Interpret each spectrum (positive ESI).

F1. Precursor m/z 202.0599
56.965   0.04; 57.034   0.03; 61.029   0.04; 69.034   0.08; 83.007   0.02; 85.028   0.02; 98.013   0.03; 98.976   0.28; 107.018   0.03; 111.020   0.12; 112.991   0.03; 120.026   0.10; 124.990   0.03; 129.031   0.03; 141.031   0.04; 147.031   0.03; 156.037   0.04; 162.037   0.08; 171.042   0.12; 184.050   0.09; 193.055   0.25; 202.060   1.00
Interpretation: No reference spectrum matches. Formula: undetermined. Losses from the precursor: H2O to 184.050. Low-mass fragments fit 85.028 C4H5O2+, 69.034 C4H5O+, 61.029 C2H5O2+, 57.034 C3H5O+. Retention time: 1.4 min.

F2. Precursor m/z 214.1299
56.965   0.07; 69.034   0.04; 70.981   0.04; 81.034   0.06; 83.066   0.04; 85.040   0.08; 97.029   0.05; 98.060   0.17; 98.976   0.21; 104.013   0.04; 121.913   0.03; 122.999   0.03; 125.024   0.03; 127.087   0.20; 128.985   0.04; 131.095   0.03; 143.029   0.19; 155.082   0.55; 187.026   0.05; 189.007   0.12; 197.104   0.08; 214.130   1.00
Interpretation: Best ion formula, uncertain: C8H16N5O2+. Confidence 0.53. Retention time: 1.5 min.
Fragment ions: m/z 214.130 C8H16N5O2+ precursor; m/z 197.104 C8H13N4O2+ loss of NH3; m/z 155.082 C7H11N2O2+ loss of CH5N3; m/z 127.087 C6H11N2O+ loss of C2H5N3O; m/z 98.060 C5H8NO+ loss of C3H8N4O; m/z 97.029 C5H5O2+ loss of C3H11N5; m/z 85.040 C3H5N2O+ loss of C5H11N3O; m/z 81.034 C5H5O+ loss of C3H11N5O; m/z 69.034 C4H5O+ loss of C4H11N5O

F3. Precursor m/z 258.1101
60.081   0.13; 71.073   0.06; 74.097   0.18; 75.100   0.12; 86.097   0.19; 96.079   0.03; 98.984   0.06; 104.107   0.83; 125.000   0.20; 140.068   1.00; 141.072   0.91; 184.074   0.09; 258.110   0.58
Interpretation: The ion is C8H21NO6P+. Retention time: 1.4 min.

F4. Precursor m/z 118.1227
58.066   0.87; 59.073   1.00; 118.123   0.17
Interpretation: C6H16NO+; most likely C6H15NO as [M+H]+. No structure assigned. Confidence 0.79. Retention time: 1.4 min.
Structure candidates for C6H16NO [M]+, most likely first: 2-methylcholine, CC(O)C[N+](C)(C)C (0.12); 3-hydroxypropyl(trimethyl)azanium, C[N+](C)(C)CCCO (0.04); none of these (0.84)
Fragment ions: m/z 118.123 C6H16NO+ precursor; m/z 58.066 C3H8N+ loss of C3H8O

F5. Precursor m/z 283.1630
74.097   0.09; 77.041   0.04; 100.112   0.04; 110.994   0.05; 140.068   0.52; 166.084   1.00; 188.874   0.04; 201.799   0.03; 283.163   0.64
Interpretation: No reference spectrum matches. Candidate ion formulas, none certain: C12H24N2NaO4+ (score 0.08, explains 74%). Low-mass fragments fit 74.097 C4H12N+. Retention time: 1.5 min.

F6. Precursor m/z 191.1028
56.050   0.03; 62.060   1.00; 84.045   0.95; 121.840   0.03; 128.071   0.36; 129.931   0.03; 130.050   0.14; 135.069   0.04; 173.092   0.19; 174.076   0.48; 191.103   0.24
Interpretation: [M+H]+ of C7H14N2O4; best candidate, uncertain: n5-(2-hydroxyethyl)-l-glutamine, NC(CCC(=O)NCCO)C(=O)O. Confidence 0.64. Retention time: 1.4 min.
Structure candidates for C7H14N2O4 [M+H]+, most likely first: n5-(2-hydroxyethyl)-l-glutamine, NC(CCC(=O)NCCO)C(=O)O (0.64); 2-amino-5-(2-aminoethoxy)-5-oxopentanoic acid, NCCOC(=O)CCC(N)C(=O)O (0.12); none of these (0.24)
Fragment ions: m/z 191.103 C7H15N2O4+ precursor; m/z 174.076 C7H12NO4+ loss of NH3; m/z 173.092 C7H13N2O3+ loss of H2O; m/z 130.050 C5H8NO3+ loss of C2H7NO; m/z 128.071 C6H10NO2+ loss of CH5NO2; m/z 84.045 C4H6NO+ loss of C3H9NO3; m/z 62.060 C2H8NO+ loss of C5H7NO3

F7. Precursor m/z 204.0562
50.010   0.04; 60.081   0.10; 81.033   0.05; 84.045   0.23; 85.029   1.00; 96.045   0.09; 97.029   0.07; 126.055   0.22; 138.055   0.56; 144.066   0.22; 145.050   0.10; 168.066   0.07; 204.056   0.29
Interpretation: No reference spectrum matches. Formula: undetermined. Low-mass fragments fit 144.066 C6H10NO3+, 126.055 C6H8NO2+. Retention time: 1.5 min.

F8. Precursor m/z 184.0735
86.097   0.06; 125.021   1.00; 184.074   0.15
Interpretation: Best ion formula, uncertain: C5H15NO4P+. Some main peaks are unassigned, so the spectrum may be mixed. Retention time: 1.3 min.

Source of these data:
Source: Eurotium cristatum
Project: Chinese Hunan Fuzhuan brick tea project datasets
